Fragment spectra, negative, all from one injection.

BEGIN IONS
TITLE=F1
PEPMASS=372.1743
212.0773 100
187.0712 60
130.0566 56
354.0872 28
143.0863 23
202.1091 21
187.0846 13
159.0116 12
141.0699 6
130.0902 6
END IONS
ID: Small ions: 143.0863 C11H11-, 141.0699 C11H9-. Retention 4.3 min. Collision energy 30.

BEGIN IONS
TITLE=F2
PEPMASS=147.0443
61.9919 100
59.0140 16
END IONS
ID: Ion formula probably C9H7O2-. A better scan would help confirm this. Some main peaks are unassigned, so the spectrum may be mixed. The spectrum may be mixed. Retention 4.3 min. Collision energy 30.

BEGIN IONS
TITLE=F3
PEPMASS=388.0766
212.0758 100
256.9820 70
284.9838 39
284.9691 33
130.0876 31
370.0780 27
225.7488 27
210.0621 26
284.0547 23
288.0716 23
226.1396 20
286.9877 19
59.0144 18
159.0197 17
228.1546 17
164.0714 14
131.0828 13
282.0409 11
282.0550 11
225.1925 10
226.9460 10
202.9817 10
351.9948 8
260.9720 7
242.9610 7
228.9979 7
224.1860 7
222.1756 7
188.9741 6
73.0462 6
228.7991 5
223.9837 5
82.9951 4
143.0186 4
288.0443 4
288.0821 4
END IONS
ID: Small ions: 130.0876 C6H12NO2-, 59.0144 C2H3O2-. Retention 4.3 min. Collision energy 30.

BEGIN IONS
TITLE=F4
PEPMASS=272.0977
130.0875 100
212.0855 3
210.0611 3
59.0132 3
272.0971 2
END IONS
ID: Small ions: 130.0875 C6H12NO2-. Formula candidates: C8H18NO9- 0.83. Retention 4.3 min. Collision energy 30.

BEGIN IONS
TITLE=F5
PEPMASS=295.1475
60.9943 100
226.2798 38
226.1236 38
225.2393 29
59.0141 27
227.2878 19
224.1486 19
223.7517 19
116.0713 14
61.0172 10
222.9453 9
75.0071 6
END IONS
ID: Small ions: 116.0713 C5H10NO2-, 59.0141 C2H3O2-. Retention 4.4 min. Collision energy 30.

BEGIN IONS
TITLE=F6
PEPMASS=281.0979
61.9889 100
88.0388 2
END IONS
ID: The ion is C9H17N2O8-. A better scan would help confirm this. (p = 0.94). Retention 4.3 min. Collision energy 30.

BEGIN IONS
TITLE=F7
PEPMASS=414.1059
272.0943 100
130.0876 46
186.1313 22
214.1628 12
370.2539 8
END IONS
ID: Small ions: 130.0876 C6H12NO2-. Retention 4.3 min. Collision energy 30.

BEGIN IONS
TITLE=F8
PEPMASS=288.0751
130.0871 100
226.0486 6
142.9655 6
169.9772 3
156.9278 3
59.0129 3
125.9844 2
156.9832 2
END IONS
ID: Formula candidates: C8H18NO8S- 0.32; C8H20NO6P2- 0.29. Retention 4.3 min. Collision energy 30.

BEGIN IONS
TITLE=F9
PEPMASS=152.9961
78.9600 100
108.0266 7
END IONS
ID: The ion is C3H6O5P-. A better scan would help confirm this. Retention 4.3 min. Collision energy 30.

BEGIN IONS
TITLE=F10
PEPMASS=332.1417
125.0348 100 C5H5N2O2-
130.0909 68
153.0372 37
END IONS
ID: Ion formula probably C17H19FN3O3-. (p = 0.54). Retention 4.2 min. Collision energy 30.
Possible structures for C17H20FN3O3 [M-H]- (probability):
Pefloxacin, CCn1cc(C(=O)O)c(=O)c2cc(F)c(N3CCN(C)CC3)cc21: 0.11
something else: 0.89

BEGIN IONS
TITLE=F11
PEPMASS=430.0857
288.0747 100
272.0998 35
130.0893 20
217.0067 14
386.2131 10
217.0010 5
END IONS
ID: Formula candidates: C12H21N3O12P- 0.21. Retention 4.3 min. Collision energy 30.

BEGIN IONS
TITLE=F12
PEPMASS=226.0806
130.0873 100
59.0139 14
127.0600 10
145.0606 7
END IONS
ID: Small ions: 130.0873 C6H12NO2-, 59.0139 C2H3O2-. Retention 4.4 min. Collision energy 30.

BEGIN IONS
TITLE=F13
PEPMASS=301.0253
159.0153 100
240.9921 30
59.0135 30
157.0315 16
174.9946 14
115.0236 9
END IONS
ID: Small ions: 59.0135 C2H3O2-. Retention 4.3 min. Collision energy 30.

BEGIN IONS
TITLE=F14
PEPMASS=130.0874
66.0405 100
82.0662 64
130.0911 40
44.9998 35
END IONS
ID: Ion C6H12NO2-, likely [M-H]- of C6H13NO2; structure open. Some main peaks are unassigned, so the spectrum may be mixed. Retention 4.3 min. Collision energy 30.

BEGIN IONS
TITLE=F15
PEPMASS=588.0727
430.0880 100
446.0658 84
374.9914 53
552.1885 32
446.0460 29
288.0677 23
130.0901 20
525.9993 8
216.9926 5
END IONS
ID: Ion formula probably C16H24N5O15P2-. Retention 4.3 min. Collision energy 30.

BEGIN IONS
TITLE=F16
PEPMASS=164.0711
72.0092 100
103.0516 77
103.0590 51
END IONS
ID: [M-H]- of C9H11NO2, probably Phenylalanine, NC(Cc1ccccc1)C(=O)O. Some main peaks are unassigned, so the spectrum may be mixed. Retention 4.3 min. Collision energy 30.

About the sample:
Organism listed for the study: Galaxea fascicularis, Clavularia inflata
Mass spectrometer: ABI Sciex 6600 TripleTOF
Preparation in this study: Frozen holobiont ground, extracted with methanol/acetonitrile/water (2:2:1), dried, reconstituted in acetonitrile/water; HILIC (BEH Amide) LC-MS/MS on TripleTOF 6600, IDA, positive and negative modes.
This injection: time: 72 h; method: HILIC, negative mode; treatment: heat stress (33 °C); material: whole coral holobiont
Dataset: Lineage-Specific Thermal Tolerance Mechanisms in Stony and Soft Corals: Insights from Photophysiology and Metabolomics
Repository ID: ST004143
